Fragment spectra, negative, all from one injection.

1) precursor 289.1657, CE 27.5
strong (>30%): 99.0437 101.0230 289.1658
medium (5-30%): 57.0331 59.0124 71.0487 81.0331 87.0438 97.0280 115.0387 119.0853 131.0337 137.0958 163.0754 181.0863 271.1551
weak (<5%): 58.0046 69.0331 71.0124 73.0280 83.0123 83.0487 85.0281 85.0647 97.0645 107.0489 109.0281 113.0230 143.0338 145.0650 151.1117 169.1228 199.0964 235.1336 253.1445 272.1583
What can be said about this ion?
Ion formula probably C14H25O6-. This spectrum alone may not be enough to confirm it.

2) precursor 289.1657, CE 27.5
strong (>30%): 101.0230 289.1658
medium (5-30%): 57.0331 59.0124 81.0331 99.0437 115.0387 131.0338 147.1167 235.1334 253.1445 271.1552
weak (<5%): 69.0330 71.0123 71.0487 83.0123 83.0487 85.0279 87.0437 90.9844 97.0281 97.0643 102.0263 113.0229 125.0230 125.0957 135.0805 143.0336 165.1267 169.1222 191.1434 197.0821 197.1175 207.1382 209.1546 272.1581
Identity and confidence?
Ion formula probably C14H25O6-. This spectrum alone may not be enough to confirm it.

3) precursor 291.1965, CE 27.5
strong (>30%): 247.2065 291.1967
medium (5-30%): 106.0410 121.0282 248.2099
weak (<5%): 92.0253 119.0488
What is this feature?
Precursor loses CO2 to 247.2065. Ranked ion formulas (unconfirmed): C18H27O3-, score 0.66. The first would be C18H28O3 as [M-H]-. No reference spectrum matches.

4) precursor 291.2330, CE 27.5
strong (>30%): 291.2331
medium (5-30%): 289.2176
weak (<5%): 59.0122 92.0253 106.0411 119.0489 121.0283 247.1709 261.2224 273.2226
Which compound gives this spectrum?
Likely formula C19H32O2 ([M-H]-, ion C19H31O2-).

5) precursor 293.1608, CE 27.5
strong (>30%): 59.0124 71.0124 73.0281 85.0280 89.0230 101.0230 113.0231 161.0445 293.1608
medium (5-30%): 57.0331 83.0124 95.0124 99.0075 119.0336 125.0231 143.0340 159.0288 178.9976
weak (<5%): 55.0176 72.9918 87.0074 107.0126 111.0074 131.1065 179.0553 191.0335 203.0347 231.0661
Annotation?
Likely formula C13H26O7 ([M-H]-, ion C13H25O7-).

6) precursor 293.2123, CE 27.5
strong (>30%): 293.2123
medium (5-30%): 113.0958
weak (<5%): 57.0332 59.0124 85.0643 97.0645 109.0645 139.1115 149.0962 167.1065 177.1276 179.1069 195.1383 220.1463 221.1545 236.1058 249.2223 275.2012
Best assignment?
Ion formula probably C18H29O3-. This spectrum alone may not be enough to confirm it.

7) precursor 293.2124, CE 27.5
strong (>30%): 293.2124 [precursor]
medium (5-30%): 185.1177 [C10H17O3- (loss of C8H12)] 221.1544 [C14H21O2- (loss of C4H8O)]
weak (<5%): 57.0329 59.0124 71.0125 89.0229 96.9588 113.0960 125.0958 141.1273 149.0957 176.0660 183.1385 [C11H19O2- (loss of C7H10O)] 195.1388 [C12H19O2- (loss of C6H10O)] 197.1179 [C11H17O3- (loss of C7H12)] 205.1227 [C13H17O2- (loss of C5H12O)] 211.1330 220.1462 [C14H20O2-•] 222.1571 223.1337 [C13H19O3- (loss of C5H10)] 236.1053 256.1307 275.2022 [C18H27O2- (loss of H2O)]
What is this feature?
Probably FA 18:3;O, C18H30O3, as [M-H]-.

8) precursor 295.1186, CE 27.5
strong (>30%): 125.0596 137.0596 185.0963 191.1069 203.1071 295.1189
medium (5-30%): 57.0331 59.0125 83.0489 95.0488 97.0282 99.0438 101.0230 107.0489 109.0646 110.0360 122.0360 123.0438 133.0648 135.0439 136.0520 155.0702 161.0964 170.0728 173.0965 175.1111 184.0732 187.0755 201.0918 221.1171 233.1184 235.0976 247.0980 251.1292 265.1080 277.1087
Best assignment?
Likely formula C15H20O6 ([M-H]-, ion C15H19O6-).

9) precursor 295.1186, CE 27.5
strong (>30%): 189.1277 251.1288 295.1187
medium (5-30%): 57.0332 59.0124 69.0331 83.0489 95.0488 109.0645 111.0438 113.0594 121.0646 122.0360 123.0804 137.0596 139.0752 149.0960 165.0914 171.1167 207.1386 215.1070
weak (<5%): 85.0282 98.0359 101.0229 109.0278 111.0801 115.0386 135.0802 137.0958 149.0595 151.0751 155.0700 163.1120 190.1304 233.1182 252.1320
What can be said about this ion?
Precursor loses CO2 to 251.1288. Fragments with one fitting formula: 122.0360 C5H4N3O-. Formula: undetermined. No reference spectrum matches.

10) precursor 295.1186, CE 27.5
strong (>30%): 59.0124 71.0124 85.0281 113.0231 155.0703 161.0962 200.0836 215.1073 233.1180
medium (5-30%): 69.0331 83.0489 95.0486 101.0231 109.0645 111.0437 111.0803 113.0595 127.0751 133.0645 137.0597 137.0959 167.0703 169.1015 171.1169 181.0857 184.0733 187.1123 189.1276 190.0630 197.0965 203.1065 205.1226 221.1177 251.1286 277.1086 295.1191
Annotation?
Likely formula C15H20O6 ([M-H]-, ion C15H19O6-).

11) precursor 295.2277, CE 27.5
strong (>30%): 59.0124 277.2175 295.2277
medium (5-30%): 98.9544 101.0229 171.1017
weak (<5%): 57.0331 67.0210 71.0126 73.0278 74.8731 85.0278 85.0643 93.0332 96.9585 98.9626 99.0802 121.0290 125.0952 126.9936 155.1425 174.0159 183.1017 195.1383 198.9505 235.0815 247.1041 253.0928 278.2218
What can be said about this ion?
Ion formula probably C18H31O3-. This spectrum alone may not be enough to confirm it.

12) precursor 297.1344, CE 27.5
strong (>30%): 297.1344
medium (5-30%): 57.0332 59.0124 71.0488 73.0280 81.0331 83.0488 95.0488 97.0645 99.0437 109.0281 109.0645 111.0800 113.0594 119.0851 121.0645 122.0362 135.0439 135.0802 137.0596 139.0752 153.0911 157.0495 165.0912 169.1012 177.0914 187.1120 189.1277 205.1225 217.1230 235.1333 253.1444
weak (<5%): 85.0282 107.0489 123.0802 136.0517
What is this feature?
Precursor loses CO2 to 253.1444, C5H8O4 to 165.0912. Fragments with one fitting formula: 122.0362 C5H4N3O-. Formula: undetermined. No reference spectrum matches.

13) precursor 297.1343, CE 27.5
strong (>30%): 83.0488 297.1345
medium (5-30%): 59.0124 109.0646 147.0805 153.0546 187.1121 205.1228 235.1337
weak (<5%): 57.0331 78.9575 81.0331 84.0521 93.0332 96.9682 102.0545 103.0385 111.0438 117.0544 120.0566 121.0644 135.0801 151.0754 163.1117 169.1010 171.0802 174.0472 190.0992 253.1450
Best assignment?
Ion formula probably C15H21O6-. This spectrum alone may not be enough to confirm it.

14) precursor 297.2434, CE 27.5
strong (>30%): 297.2434 [precursor]
medium (5-30%): 169.1223 279.2328 [C18H31O2- (loss of H2O)]
weak (<5%): 59.0122 127.1111 183.0114 280.2368 295.2282
Best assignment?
Ion formula probably C18H33O3-. This spectrum alone may not be enough to confirm it.

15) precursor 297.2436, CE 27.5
strong (>30%): 297.2436 [precursor]
medium (5-30%): 157.0859 279.2331 [C18H31O2- (loss of H2O)]
weak (<5%): 59.0122 72.0058 111.0801 113.0957 169.1224 183.0111 261.2223 [C18H29O- (loss of 2 H2O)] 280.2358 295.2290
Identity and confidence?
Ion formula probably C18H33O3-. This spectrum alone may not be enough to confirm it.

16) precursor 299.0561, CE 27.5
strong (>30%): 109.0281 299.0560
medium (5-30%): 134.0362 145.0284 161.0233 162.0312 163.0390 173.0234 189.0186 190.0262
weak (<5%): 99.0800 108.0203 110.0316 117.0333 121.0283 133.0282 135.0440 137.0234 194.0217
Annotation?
Ion formula C16H11O6-; adduct and structure open.

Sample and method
Organism listed for the study: Ginkgo biloba
MS platform: Q Exactive
Data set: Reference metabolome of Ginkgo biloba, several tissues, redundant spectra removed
